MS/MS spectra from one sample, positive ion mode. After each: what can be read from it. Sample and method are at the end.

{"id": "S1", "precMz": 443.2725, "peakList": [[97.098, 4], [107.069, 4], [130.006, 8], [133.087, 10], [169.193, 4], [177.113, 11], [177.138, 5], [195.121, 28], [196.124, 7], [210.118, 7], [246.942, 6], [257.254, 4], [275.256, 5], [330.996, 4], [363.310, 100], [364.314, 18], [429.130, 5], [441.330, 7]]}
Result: Tentative composition C20H44O8P+. This scan alone may not settle the call. Estimated probability 0.73. Eluted at 381 s.
Fragment ions: 107.069 C4H11O3+; 133.087 C6H13O3+; 169.193 C12H25+; 177.113 C8H17O4+; 195.121 C8H19O5+; 275.256 C16H35O3+; 363.310 C20H43O5+ (loss of HPO3)
Candidates for C20H43O8P [M+H]+, with the chance of each: CCCCCCCCCCCCOCCOCCOCCOCCOP(=O)(O)O, p=0.41; not listed, p=0.59

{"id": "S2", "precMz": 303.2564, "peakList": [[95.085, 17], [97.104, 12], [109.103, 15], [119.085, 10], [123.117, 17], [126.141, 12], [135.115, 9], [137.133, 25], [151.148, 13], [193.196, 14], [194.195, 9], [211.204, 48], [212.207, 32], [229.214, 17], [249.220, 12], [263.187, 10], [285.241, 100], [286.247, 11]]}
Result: A weak lead: MG 14:0, C17H34O4, [M+H]+. Estimated probability 0.58. Eluted at 390 s.
Fragment ions: 95.085 C7H11+; 119.085 C9H11+; 123.117 C9H15+; 135.115 C10H15+; 137.133 C10H17+; 151.148 C11H19+; 193.196 C14H25+; 211.204 C14H27O+ (loss of C3H8O3); 229.214 C14H29O2+ (loss of C3H6O2); 249.220 C17H29O+ (loss of 3 H2O); 285.241 C17H33O3+ (loss of H2O)

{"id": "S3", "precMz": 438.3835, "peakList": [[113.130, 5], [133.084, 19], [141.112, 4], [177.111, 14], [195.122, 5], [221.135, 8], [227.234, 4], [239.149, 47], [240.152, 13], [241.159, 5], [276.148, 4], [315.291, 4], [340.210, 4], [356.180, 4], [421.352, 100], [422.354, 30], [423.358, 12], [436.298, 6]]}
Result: Ion C23H52NO6+, likely [M+NH4]+ of C23H48O6; structure open. Likely class: Organooxygen compounds. Estimated probability 0.75. Eluted at 398 s.
Fragment ions: 113.130 C8H17+; 195.122 C8H19O5+; 227.234 C15H31O+; 239.149 C10H23O6+; 421.352 C23H49O6+ (loss of NH3)
Candidates for C23H48O6 [M+NH4]+, with the chance of each: 2-[2-[2-[2-(2-tridecoxyethoxy)ethoxy]ethoxy]ethoxy]ethanol, CCCCCCCCCCCCCOCCOCCOCCOCCOCCO, p=0.14; CC(C)CCCCCCCCCCOCCOCCOCCOCCOCCO, p=0.04; not listed, p=0.82

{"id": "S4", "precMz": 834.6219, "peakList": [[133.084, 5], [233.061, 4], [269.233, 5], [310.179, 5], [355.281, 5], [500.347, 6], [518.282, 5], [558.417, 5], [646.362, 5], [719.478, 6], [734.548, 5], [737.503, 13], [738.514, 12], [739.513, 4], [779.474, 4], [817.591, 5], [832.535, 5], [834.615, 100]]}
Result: Tentative composition C41H88NO15+. This scan alone may not settle the call. Eluted at 399 s.

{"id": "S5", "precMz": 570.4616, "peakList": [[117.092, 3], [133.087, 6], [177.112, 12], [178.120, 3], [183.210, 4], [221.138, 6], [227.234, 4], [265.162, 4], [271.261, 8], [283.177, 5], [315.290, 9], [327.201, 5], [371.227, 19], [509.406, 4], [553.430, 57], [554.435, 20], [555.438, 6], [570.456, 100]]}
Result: Tentative composition C29H64NO9+. Estimated probability 0.62. Eluted at 404 s.
Fragment ions: 117.092 C6H13O2+; 177.112 C8H17O4+; 178.120 C11H16NO+; 183.210 C13H27+; 221.138 C10H21O5+; 227.234 C15H31O+; 265.162 C12H25O6+; 271.261 C17H35O2+; 327.201 C14H31O8+; 371.227 C16H35O9+; 509.406 C27H57O8+ (loss of C2H7NO); 553.430 C29H61O9+ (loss of NH3); 570.456 C29H64NO9+ (precursor)
Candidates for C29H60O9 [M+NH4]+, with the chance of each: CCCCCCCCCCCCCOCCOCCOCCOCCOCCOCCOCCOCCO, p=0.28; CC(C)CCCCCCCCCCOCCOCCOCCOCCOCCOCCOCCOCCO, p=0.04; not listed, p=0.68

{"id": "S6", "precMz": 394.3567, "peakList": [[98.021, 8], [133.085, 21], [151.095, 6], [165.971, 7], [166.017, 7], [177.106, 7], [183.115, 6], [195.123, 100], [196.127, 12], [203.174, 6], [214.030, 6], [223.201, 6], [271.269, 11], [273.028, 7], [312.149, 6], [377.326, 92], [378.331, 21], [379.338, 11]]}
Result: Ion C21H48NO5+, likely [M+NH4]+ of C21H44O5; structure open. Estimated probability 0.75. Eluted at 407 s.
Fragment ions: 151.095 C6H15O4+; 195.123 C8H19O5+; 377.326 C21H45O5+ (loss of NH3)
Candidates for C21H44O5 [M+NH4]+, with the chance of each: 2-[2-[2-(2-tridecoxyethoxy)ethoxy]ethoxy]ethanol, CCCCCCCCCCCCCOCCOCCOCCOCCO, p=0.10; not listed, p=0.90

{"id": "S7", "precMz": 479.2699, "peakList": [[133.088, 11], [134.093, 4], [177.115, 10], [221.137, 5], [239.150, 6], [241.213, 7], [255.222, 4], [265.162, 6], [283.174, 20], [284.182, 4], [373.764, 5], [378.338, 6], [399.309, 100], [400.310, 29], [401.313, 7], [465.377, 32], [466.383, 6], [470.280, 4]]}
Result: Ion C21H44NaO8S+, likely [M+Na]+ of C21H44O8S; structure open. Estimated probability 0.71. Eluted at 410 s.
Fragment ions: 239.150 C10H23O6+; 241.213 C15H29O2+; 265.162 C12H25O6+; 283.174 C12H27O7+; 399.309 C21H44NaO5+ (loss of SO3)
Candidates for C21H44O8S [M+Na]+, with the chance of each: CCCCCCCCCCCCCOCCOCCOCCOCCOS(=O)(=O)O, p=0.53; not listed, p=0.47

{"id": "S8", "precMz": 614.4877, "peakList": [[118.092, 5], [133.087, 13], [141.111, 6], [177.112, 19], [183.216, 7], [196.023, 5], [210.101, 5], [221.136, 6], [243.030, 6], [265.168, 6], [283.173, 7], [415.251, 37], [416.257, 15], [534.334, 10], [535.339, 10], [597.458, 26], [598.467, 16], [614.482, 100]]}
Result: Ion C31H68NO10+, likely [M+NH4]+ of C31H64O10; structure open. Likely class: Organooxygen compounds. This scan alone may not settle the call. Estimated probability 0.85. Eluted at 411 s.
Fragment ions: 133.087 C6H13O3+; 177.112 C8H17O4+; 221.136 C10H21O5+; 283.173 C12H27O7+; 415.251 C18H39O10+; 597.458 C31H65O10+ (loss of NH3); 614.482 C31H68NO10+ (precursor)
Candidates for C31H64O10 [M+NH4]+, with the chance of each: CCCCCCCCCCCCCOCCOCCOCCOCCOCCOCCOCCOCCOCCO, p=0.30; CC(C)CCCCCCCCCCOCCOCCOCCOCCOCCOCCOCCOCCOCCO, p=0.06; CCCCCCCCCCC(C)COCCOCCOCCOCCOCCOCCOCCOCCOCCO, p=0.04; not listed, p=0.60

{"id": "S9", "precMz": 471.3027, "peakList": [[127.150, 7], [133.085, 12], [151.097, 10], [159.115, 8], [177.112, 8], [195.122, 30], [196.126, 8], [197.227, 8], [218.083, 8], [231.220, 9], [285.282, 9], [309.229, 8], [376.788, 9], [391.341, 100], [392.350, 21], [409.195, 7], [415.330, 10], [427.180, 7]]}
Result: Tentatively CCCCCCCCCCCCCCOCCOCCOCCOCCOS(=O)(=O)O or a related isomer (C22H46O8S, [M+H]+). Likely class: Organic sulfuric acids and derivatives. Estimated probability 0.68. Eluted at 441 s.
Fragment ions: 133.085 C6H13O3+; 151.097 C6H15O4+; 159.115 C12H15+; 177.112 C8H17O4+; 195.122 C8H19O5+; 197.227 C14H29+; 391.341 C22H47O5+ (loss of SO3)
Candidates for C22H46O8S [M+H]+, with the chance of each: CCCCCCCCCCCCCCOCCOCCOCCOCCOS(=O)(=O)O, p=0.68; not listed, p=0.32

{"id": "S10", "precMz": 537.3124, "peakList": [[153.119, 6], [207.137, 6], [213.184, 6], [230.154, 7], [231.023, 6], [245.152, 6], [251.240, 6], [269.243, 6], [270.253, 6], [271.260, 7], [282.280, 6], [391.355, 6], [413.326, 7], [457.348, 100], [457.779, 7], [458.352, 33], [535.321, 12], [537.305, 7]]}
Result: Tentative composition C24H50NaO9S+. Likely class: Organic sulfuric acids and derivatives. Estimated probability 0.68. Eluted at 448 s.
Fragment ions: 207.137 C13H19O2+; 213.184 C13H25O2+; 269.243 C17H33O2+; 271.260 C17H35O2+; 413.326 C22H46NaO5+; 457.348 C24H50NaO6+ (loss of SO3); 537.305 C24H50NaO9S+ (precursor)
Candidates for C24H50O9S [M+Na]+, with the chance of each: CCCCCCCCCCCCCCOCCOCCOCCOCCOCCOS(=O)(=O)O, p=0.30; not listed, p=0.70

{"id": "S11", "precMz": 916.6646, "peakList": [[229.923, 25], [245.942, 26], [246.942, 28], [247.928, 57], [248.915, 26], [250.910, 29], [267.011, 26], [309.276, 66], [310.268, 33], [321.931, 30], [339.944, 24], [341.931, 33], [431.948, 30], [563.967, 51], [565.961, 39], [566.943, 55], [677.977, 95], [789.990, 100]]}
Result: Tentative composition C50H95NO11P+. This ion alone may not settle the call. Some main peaks are unassigned, so the spectrum may be mixed. Eluted at 454 s.

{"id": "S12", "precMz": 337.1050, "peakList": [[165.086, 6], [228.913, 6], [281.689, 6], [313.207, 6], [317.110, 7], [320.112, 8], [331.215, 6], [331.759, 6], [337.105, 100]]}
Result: Tentative composition C18H18NaO5+. This ion alone may not settle the call. Eluted at 456 s.

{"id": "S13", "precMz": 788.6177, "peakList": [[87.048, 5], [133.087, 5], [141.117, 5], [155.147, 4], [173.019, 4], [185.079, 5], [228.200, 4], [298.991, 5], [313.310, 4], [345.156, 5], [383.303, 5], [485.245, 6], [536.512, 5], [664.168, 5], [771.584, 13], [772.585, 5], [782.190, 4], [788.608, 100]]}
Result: A weak lead: PC 36:1, C44H86NO8P, [M+H]+. This scan alone may not settle the call. Estimated probability 0.70. Eluted at 471 s.
Fragment ions: 173.019 C3H10O6P+; 185.079 C9H13O4+; 313.310 C20H41O2+; 771.584 C44H84O8P+ (loss of NH3); 788.608 C44H87NO8P+ (precursor)

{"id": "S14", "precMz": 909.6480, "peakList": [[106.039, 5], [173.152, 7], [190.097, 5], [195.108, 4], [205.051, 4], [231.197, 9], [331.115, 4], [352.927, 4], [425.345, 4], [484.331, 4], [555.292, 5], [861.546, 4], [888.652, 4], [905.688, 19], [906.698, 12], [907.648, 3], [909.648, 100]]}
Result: Tentative composition C46H94NaO15+. This ion alone may not settle the call. Eluted at 474 s.

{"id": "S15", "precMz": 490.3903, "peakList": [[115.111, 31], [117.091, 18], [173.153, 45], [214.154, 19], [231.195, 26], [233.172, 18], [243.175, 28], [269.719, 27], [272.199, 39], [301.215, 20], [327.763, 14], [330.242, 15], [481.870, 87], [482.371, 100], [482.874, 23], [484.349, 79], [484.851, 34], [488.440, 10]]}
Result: Tentative composition C30H52NO4+. This scan alone may not settle the call. Some main peaks are unassigned, so the spectrum may be mixed. Eluted at 483 s.

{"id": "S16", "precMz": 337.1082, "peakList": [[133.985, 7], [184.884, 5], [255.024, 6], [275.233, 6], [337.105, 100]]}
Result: Tentative composition C20H17O5+. Possibly formed in the source. Eluted at 492 s.

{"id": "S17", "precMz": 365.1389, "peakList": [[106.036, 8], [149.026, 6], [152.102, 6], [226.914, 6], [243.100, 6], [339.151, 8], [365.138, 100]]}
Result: Tentative composition C20H22NaO5+. This ion alone may not settle the call. Eluted at 498 s.

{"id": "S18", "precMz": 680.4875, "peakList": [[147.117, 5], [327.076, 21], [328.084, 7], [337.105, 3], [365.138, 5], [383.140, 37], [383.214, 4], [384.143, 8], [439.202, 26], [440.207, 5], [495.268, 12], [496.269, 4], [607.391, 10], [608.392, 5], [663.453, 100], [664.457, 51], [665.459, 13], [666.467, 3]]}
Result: [M+NH4]+ of C42H63O4P, probably Tris(2,4-di-tert-butylphenyl)phosphate, CC(C)(C)c1ccc(OP(=O)(Oc2ccc(C(C)(C)C)cc2C(C)(C)C)Oc2ccc(C(C)(C)C)cc2C(C)(C)C)c(C(C)(C)C)c1. Estimated probability 0.83. Eluted at 525 s.
Fragment ions: 147.117 C11H15+; 383.140 C22H24O4P+; 439.202 C26H32O4P+; 495.268 C30H40O4P+; 607.391 C38H56O4P+ (loss of C4H11N); 663.453 C42H64O4P+ (loss of NH3)
Candidates for C42H63O4P [M+NH4]+, with the chance of each: Tris(2,4-di-tert-butylphenyl)phosphate, CC(C)(C)c1ccc(OP(=O)(Oc2ccc(C(C)(C)C)cc2C(C)(C)C)Oc2ccc(C(C)(C)C)cc2C(C)(C)C)c(C(C)(C)C)c1, p=0.83; not listed, p=0.17

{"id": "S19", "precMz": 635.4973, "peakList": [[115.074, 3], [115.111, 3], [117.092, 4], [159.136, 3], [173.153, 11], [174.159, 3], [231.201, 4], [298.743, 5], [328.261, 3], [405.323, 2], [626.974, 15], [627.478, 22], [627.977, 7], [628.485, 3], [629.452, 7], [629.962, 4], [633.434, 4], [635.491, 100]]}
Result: Tentative composition C37H67N2O6+. This ion alone may not settle the call. Eluted at 540 s.

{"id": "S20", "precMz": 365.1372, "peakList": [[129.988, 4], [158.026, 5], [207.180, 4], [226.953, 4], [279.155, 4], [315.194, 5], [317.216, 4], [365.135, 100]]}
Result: Tentative composition C20H22NaO5+. This scan alone may not settle the call. Eluted at 541 s.

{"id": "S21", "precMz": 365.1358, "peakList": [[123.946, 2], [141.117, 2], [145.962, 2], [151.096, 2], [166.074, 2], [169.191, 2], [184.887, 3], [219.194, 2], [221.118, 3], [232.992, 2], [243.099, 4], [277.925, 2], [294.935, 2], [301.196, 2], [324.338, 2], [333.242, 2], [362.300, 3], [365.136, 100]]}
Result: Tentative composition C20H22NaO5+. This scan alone may not settle the call. Eluted at 563 s.

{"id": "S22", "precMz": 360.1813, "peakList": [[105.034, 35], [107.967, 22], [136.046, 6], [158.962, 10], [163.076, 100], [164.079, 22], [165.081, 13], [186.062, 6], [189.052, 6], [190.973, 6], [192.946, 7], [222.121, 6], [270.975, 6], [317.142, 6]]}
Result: [M+NH4]+ of C20H22O5; probably Di(propylene glycol) dibenzoate, CC(COCC(C)OC(=O)c1ccccc1)OC(=O)c1ccccc1 or a near isomer. Likely class: Benzene and substituted derivatives. This scan alone may not settle the call. Estimated probability 0.76. Eluted at 582 s.
Fragment ions: 105.034 C7H5O+; 163.076 C10H11O2+; 189.052 C11H9O3+
Candidates for C20H22O5 [M+NH4]+, with the chance of each: Di(propylene glycol) dibenzoate, CC(COCC(C)OC(=O)c1ccccc1)OC(=O)c1ccccc1, p=0.42; 2-(2-benzoyloxypropoxy)propyl benzoate, CC(COC(=O)c1ccccc1)OCC(C)OC(=O)c1ccccc1, p=0.17; 2-(1-benzoyloxypropan-2-yloxy)propyl benzoate, CC(COC(=O)c1ccccc1)OC(C)COC(=O)c1ccccc1, p=0.09; 3-(3-benzoyloxypropoxy)propyl benzoate, O=C(OCCCOCCCOC(=O)c1ccccc1)c1ccccc1, p=0.07; not listed, p=0.25

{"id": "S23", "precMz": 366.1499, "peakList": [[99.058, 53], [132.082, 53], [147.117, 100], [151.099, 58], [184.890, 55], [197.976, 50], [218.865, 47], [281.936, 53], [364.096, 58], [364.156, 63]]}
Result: Tentative composition C16H25NNaO7+. This ion alone may not settle the call. Eluted at 586 s.

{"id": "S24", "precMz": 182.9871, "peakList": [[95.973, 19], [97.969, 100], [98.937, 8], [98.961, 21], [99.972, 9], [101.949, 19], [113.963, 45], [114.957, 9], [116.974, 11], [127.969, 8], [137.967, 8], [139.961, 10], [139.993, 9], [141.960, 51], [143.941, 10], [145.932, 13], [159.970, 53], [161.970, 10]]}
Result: Likely inorganic or metal-containing ion. This scan alone may not settle the call. Estimated probability 0.71. Eluted at 597 s.

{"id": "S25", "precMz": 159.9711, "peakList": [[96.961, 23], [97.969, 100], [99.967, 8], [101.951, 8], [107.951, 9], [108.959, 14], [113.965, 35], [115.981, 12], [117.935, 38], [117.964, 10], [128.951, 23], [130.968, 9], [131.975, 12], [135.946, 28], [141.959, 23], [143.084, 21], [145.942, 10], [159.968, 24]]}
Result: Likely inorganic or metal-containing ion. Estimated probability 0.80. Eluted at 599 s.

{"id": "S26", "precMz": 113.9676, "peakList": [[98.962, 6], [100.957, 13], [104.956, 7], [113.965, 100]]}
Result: Likely inorganic or metal-containing ion. This scan alone may not settle the call. Estimated probability 0.72. Eluted at 601 s.

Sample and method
Organism or sample type: Homo sapiens
MS platform: maXis
Preparation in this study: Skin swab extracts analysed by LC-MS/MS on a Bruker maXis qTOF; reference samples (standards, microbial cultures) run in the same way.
Material: skin swab
Study: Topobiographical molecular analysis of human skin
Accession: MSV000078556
